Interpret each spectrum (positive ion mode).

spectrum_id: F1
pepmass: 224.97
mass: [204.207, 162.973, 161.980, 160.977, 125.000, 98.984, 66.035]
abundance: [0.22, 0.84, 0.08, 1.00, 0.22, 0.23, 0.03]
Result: Likely inorganic or metal-containing ion. RT 15.6 min.

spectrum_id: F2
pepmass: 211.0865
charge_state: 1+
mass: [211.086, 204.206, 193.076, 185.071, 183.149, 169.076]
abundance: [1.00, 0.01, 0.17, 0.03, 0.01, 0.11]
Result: No confident match or formula. RT 14.7 min.

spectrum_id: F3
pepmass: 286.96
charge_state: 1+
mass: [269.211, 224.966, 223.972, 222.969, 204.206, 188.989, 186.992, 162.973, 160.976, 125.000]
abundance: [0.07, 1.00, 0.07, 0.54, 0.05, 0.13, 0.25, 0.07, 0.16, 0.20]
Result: Likely inorganic or metal-containing ion. RT 14.8 min.

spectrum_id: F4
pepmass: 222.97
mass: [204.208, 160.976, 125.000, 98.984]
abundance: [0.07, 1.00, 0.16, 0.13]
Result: Reads as calcium adduct ion (CaC8H6NO2Cl+). RT 13.9 min.

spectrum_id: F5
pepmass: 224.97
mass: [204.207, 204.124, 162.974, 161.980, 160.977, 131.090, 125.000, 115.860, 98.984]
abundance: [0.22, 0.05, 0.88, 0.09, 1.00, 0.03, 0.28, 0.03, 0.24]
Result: Likely inorganic or metal-containing ion. RT 15.0 min.

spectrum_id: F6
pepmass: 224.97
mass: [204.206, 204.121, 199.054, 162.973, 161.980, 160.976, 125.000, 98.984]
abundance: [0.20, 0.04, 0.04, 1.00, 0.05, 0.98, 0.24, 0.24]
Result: Likely inorganic or metal-containing ion. RT 13.9 min.

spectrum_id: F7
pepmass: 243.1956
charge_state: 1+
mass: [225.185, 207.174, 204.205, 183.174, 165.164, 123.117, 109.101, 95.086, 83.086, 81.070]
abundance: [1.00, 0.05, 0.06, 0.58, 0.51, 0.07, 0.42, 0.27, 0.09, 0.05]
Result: Fragments with one fitting formula: 165.164 C12H21+, 123.117 C9H15+, 109.101 C8H13+, 95.086 C7H11+, 83.086 C6H11+. RT 15.8 min.

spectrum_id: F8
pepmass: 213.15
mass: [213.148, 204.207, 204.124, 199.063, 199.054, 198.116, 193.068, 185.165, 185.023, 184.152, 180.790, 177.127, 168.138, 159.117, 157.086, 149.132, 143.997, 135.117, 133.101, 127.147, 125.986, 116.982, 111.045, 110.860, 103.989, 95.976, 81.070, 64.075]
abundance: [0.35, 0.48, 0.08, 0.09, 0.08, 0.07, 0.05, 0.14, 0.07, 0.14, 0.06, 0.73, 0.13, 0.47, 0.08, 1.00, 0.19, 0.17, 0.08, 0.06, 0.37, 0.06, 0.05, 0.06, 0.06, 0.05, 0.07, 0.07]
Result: Fragments with one fitting formula: 159.117 C12H15+, 157.086 C8H13O3+, 149.132 C11H17+, 135.117 C10H15+, 81.070 C6H9+. RT 16.0 min.

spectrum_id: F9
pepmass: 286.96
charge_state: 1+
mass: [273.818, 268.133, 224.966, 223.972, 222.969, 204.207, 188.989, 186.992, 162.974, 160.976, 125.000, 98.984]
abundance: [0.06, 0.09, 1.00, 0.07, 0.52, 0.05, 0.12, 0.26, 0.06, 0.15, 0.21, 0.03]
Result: Likely inorganic or metal-containing ion. RT 14.0 min.

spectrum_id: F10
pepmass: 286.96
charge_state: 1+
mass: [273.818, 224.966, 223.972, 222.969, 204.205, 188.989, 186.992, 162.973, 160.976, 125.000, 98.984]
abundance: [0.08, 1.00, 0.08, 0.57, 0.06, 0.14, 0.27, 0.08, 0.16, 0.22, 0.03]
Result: Likely inorganic or metal-containing ion. RT 15.7 min.

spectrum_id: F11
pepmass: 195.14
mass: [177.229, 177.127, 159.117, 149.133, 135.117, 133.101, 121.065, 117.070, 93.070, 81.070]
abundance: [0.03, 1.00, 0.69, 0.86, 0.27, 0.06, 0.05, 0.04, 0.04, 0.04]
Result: Fragments with one fitting formula: 149.133 C11H17+, 135.117 C10H15+. RT 15.9 min.

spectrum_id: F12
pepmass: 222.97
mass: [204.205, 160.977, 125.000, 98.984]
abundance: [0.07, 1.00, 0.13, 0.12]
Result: Reads as calcium adduct ion (CaC8H6NO2Cl+). RT 14.7 min.

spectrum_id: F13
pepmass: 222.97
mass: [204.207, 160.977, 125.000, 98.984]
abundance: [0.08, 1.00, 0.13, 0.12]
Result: Reads as calcium adduct ion (CaC8H6NO2Cl+). RT 15.7 min.

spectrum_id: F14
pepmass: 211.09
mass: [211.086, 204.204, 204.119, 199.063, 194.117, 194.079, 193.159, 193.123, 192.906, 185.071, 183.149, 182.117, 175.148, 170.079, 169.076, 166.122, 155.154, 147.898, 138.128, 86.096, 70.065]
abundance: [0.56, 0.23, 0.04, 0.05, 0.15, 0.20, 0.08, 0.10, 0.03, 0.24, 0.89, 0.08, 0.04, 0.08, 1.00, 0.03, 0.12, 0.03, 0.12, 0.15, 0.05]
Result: Fragments with one fitting formula: 86.096 C5H12N+, 70.065 C4H8N+. RT 14.6 min.

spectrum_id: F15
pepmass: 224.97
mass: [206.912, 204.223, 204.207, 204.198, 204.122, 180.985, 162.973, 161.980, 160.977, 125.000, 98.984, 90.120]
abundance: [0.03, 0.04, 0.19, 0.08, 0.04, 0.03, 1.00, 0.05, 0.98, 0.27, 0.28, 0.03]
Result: Likely inorganic or metal-containing ion. RT 14.6 min.

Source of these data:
Study organism: Bacteria
Mass spectrometer: LTQ Orbitrap
Sample: medium: ISP-2 broth with sea salt; strain: isolate KP133; material: fermentation extract (cells and resin, ethyl acetate); method: LTQ Orbitrap positive mode
Data set: Using molecular networking for microbial secondary metabolite bioprocessing
Keywords: Actinomycetes, Bacillus
Accession: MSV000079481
